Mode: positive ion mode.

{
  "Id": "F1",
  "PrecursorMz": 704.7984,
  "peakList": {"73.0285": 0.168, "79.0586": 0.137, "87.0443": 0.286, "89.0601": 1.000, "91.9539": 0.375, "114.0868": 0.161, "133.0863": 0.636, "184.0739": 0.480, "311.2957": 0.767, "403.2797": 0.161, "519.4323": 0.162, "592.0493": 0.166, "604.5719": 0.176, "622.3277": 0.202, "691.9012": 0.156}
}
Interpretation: Fragments with one fitting formula: 89.0601 C4H9O2+, 87.0443 C4H7O2+, 73.0285 C3H5O2+. RT = 4.0 min Energy setting: 27.5.

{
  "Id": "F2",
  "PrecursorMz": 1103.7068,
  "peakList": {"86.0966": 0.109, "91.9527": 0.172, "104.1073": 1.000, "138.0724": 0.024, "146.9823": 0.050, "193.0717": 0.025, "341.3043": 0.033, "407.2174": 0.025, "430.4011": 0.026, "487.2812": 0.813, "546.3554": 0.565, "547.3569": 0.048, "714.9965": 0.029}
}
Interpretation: Fragments with one fitting formula: 104.1073 C5H14NO+, 86.0966 C5H12N+. RT = 4.0 min Energy setting: 27.5.

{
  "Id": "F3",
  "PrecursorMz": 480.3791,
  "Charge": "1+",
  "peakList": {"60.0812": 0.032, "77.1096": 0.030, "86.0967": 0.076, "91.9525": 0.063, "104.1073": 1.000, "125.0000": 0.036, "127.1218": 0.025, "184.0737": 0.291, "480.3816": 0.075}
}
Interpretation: Tentatively 2-hydroxyicosyl 2-(trimethylazaniumyl)ethyl phosphate, CCCCCCCCCCCCCCCCCCC(O)COP(=O)([O-])OCC[N+](C)(C)C or a related isomer (C25H54NO5P, [M+H]+). (p = 0.51). RT = 4.3 min Energy setting: 27.5.
Candidates, with the chance of each: 2-hydroxyicosyl 2-(trimethylazaniumyl)ethyl phosphate, CCCCCCCCCCCCCCCCCCC(O)COP(=O)([O-])OCC[N+](C)(C)C as [M+H]+ (0.38) | CCCCCCCCCCCCCCCCOCC(CP(=O)(O)OCC[N+](C)(C)C)OC as [M+H]+ (0.06) | CCCCCCCCCCCCCCCCCC(CO)COP(=O)(O)OCC[N+](C)(C)C as [M+H]+ (0.05) | CC(C)CCCCCCCCCCCCCCC(CO)COP(=O)(O)OCC[N+](C)(C)C as [M+H]+ (0.03) | CCCCCCCCCCCCCCCCCC(COP(=O)([O-])OCC[N+](C)(C)C)OC as [M+H]+ (in silico) (0.03) | other (0.45)
Fragment ions: m/z 86.0967 C5H12N+ | m/z 104.1073 C5H14NO+ | m/z 184.0737 C5H15NO4P+ | m/z 480.3816 C25H55NO5P+ (precursor)

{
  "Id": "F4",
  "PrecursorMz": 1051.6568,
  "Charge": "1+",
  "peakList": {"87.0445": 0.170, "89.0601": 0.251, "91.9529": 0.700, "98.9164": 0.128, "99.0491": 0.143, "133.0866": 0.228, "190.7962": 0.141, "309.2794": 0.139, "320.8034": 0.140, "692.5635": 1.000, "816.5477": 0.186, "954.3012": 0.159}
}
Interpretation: Fragments with one fitting formula: 89.0601 C4H9O2+, 87.0445 C4H7O2+. RT = 4.8 min Energy setting: 27.5.

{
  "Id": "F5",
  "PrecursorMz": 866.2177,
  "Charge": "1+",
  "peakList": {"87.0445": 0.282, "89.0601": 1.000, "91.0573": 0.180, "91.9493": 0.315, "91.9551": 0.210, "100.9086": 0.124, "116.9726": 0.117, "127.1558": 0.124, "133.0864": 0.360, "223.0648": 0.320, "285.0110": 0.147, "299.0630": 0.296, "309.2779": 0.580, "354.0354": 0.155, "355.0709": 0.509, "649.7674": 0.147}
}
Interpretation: Fragments with one fitting formula: 89.0601 C4H9O2+, 87.0445 C4H7O2+. RT = 5.1 min Energy setting: 27.5.

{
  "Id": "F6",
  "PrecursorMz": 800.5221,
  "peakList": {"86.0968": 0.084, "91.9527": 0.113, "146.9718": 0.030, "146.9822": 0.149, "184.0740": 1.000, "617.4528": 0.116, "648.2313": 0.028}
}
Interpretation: Ion formula probably C44H76NNaO8P+. Likely class: Glycerophospholipids. (p = 0.81) The spectrum may be mixed. RT = 6.6 min Energy setting: 27.5.
Fragment ions: m/z 86.0968 C5H12N+ | m/z 146.9822 C2H5NaO4P+

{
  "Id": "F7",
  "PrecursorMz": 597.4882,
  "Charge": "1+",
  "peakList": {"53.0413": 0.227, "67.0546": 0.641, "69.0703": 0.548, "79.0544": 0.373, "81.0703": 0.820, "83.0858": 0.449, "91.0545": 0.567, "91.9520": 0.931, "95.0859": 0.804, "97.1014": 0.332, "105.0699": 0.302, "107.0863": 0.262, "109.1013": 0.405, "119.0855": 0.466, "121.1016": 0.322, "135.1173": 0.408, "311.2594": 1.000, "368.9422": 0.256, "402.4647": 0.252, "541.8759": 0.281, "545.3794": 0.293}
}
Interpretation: Fragments with one fitting formula: 135.1173 C10H15+, 121.1016 C9H13+, 119.0855 C9H11+, 109.1013 C8H13+, 107.0863 C8H11+, 105.0699 C8H9+, 97.1014 C7H13+, 95.0859 C7H11+, 91.0545 C7H7+, 83.0858 C6H11+, 81.0703 C6H9+, 79.0544 C6H7+, 69.0703 C5H9+, 67.0546 C5H7+. RT = 6.6 min Energy setting: 27.5.

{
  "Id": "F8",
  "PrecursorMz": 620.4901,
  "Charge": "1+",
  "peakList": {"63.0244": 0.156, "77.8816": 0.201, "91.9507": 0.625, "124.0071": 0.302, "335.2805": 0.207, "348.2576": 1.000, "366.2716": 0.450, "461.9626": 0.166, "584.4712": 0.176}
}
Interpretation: Likely formula C34H69NO6S ([M+H]+, ion C34H70NO6S+). This scan alone may not settle the call. (p = 0.91). RT = 7.2 min Energy setting: 27.5.
Candidates for C34H69NO6S [M+H]+, with the chance of each: CCCCCCCCCCCCCCCC(O)C(CS(=O)(=O)O)NC(=O)C(O)CCCCCCCCCCCCCC (0.18) | CC(C)CCCCCCCCCCCCC(O)C(CS(=O)(=O)O)NC(=O)C(O)CCCCCCCCCCCC(C)C (in silico) (0.04) | other (0.78)
Fragment ions: m/z 63.0244 C5H3+ | m/z 124.0071 C2H6NO3S+ | m/z 335.2805 C18H39O5+ | m/z 348.2576 C18H38NO3S+ | m/z 584.4712 C34H66NO4S+ loss of 2 H2O

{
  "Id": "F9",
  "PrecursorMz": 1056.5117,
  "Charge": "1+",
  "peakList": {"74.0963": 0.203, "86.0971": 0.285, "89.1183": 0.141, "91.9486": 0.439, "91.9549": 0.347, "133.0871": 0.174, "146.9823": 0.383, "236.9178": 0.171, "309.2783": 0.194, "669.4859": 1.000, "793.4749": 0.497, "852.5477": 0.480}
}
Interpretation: Fragments with one fitting formula: 133.0871 C6H13O3+, 86.0971 C5H12N+, 74.0963 C4H12N+. RT = 7.4 min Energy setting: 27.5.

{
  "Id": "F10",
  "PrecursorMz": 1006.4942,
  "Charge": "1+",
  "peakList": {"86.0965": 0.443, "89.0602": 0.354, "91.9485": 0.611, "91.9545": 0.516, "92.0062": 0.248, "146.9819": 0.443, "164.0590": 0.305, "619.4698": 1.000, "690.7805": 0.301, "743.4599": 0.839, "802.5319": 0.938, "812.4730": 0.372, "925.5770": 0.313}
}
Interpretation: Fragments with one fitting formula: 89.0602 C4H9O2+, 86.0965 C5H12N+. RT = 7.5 min Energy setting: 27.5.

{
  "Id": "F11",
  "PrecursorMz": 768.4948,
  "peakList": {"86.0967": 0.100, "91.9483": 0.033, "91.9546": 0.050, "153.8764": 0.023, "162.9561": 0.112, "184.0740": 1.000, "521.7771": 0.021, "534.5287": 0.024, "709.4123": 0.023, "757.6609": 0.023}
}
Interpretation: Likely formula C40H76NO8P ([M+K]+, ion C40H76KNO8P+). Another ion of the same compound would help confirm this. (p = 0.71) The spectrum may be mixed. RT = 7.5 min Energy setting: 27.5.
Fragment ions: m/z 86.0967 C5H12N+ | m/z 162.9561 C2H5KO4P+

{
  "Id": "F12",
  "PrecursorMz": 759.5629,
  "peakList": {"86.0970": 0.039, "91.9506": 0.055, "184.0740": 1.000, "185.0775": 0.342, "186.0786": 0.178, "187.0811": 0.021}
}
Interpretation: Ion formula probably C41H80N2O8P+. Another ion of the same compound would help confirm this. (p = 0.82). RT = 7.5 min Energy setting: 27.5.
Fragment ions: m/z 184.0740 C5H15NO4P+

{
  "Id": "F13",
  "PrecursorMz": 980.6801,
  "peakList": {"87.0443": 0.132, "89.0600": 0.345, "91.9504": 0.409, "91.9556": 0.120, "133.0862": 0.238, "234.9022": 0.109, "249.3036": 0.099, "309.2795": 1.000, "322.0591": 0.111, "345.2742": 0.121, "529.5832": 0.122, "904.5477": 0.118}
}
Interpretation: Fragments with one fitting formula: 89.0600 C4H9O2+, 87.0443 C4H7O2+. RT = 7.6 min Energy setting: 27.5.

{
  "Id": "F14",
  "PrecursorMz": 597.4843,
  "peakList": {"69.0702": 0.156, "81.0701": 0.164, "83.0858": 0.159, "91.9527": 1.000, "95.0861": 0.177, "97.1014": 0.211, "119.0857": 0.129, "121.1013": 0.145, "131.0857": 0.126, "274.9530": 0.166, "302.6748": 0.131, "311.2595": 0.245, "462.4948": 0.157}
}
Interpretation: Fragments with one fitting formula: 131.0857 C10H11+, 121.1013 C9H13+, 119.0857 C9H11+, 97.1014 C7H13+, 95.0861 C7H11+, 83.0858 C6H11+, 81.0701 C6H9+, 69.0702 C5H9+. RT = 7.8 min Energy setting: 27.5.

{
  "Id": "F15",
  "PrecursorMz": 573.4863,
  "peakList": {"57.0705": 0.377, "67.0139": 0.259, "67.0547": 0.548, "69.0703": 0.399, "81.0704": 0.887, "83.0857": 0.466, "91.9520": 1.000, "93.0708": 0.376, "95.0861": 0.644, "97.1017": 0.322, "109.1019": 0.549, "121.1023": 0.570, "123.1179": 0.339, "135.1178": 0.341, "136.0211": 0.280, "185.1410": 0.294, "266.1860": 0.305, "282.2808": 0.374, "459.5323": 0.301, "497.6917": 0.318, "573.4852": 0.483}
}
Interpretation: Ion formula probably C37H65O4+. The call may need more than this one scan. (p = 0.69). RT = 7.9 min Energy setting: 27.5.
Fragment ions: m/z 57.0705 C4H9+ | m/z 67.0547 C5H7+ | m/z 69.0703 C5H9+ | m/z 81.0704 C6H9+ | m/z 83.0857 C6H11+ | m/z 93.0708 C7H9+ | m/z 95.0861 C7H11+ | m/z 97.1017 C7H13+ | m/z 109.1019 C8H13+ | m/z 121.1023 C9H13+ | m/z 123.1179 C9H15+ | m/z 135.1178 C10H15+ | m/z 573.4852 C37H65O4+ (precursor)

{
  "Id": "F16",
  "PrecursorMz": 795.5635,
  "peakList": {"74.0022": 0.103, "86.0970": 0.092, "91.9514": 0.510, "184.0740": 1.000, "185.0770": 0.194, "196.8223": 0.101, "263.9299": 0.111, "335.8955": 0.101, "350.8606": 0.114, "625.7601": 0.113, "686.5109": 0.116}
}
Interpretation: Likely formula C44H76NO8P ([M+NH4]+, ion C44H80N2O8P+). RT = 7.9 min Energy setting: 27.5.

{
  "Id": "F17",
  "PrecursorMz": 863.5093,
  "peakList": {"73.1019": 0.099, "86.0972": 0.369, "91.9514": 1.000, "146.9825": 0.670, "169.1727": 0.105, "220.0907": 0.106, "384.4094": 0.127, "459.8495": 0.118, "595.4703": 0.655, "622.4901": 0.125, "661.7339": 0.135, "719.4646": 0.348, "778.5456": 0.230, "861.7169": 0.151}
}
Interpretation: Fragments with one fitting formula: 86.0972 C5H12N+, 73.1019 C5H13+. RT = 8.3 min Energy setting: 27.5.

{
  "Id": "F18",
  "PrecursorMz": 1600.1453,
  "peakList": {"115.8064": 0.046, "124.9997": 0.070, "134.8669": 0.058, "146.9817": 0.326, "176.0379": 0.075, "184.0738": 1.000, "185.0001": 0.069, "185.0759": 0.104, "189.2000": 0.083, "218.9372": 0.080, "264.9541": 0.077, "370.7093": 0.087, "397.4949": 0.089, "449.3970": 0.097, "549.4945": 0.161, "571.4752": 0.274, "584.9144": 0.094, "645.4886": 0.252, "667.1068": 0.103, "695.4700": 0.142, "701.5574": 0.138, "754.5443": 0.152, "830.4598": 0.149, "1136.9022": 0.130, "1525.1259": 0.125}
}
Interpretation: Ion formula probably C88H165N2O18P2+. Another ion of the same compound would help confirm this. Much of the strong signal is not assigned to this ion. RT = 8.7 min Energy setting: 27.5.

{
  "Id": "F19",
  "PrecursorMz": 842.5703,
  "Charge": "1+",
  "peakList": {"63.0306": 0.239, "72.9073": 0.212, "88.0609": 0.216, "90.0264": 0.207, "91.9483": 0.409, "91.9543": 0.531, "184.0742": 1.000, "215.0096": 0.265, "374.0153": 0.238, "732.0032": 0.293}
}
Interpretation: Ion formula probably C47H82NNaO8P+. Another ion of the same compound would help confirm this. RT = 8.8 min Energy setting: 27.5.

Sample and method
Sample origin: Mus musculus
Mass spectrometer: Thermo Q Exactive Orbitrap
Medium: control diet
Treatment: dimethyl fumarate
Material: blood plasma
This injection: chromatography: Reversed phase; Thermo Acclaim C30 (150 x 2.1mm,3um); diet: ctrl; sample source: Plasma
Title: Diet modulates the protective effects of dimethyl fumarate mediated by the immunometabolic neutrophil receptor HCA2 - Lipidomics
